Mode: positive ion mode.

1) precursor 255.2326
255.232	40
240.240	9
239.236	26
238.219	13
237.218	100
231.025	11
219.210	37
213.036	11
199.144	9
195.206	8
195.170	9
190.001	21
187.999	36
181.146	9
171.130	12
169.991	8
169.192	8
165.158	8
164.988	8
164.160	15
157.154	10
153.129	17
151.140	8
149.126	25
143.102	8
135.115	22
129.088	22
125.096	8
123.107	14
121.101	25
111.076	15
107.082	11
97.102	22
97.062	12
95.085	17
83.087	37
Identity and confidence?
Composition C16H31O2+; not identified further. Much of the strong signal is not assigned to this ion. Retention 9.6 min.

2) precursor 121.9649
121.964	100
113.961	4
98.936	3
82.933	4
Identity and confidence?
Reads as inorganic or metal-containing ion. Retention 9.6 min.

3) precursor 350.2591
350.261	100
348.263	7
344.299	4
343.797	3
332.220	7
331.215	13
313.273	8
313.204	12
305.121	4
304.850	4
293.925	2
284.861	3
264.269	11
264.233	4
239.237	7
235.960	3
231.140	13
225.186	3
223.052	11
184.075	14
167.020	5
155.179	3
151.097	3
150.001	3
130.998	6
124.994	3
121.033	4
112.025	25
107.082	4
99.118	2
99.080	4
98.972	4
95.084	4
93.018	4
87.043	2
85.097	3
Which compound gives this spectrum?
By mass alone: 155.179 C11H23+, 99.080 C6H11O+. No confident formula. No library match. Retention 9.5 min.

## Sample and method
Species: Mus musculus
MS platform: maXis
Run details: material: feces; antibiotics: none; health: NASH, obesity, no IgA; treatment: high-fat diet; strain: C57Bl/6; extract: ethanol-water (9:1); genotype: Iga knockout; method: reverse phase C18, ESI positive, maXis Impact HD; time: 6 months
Data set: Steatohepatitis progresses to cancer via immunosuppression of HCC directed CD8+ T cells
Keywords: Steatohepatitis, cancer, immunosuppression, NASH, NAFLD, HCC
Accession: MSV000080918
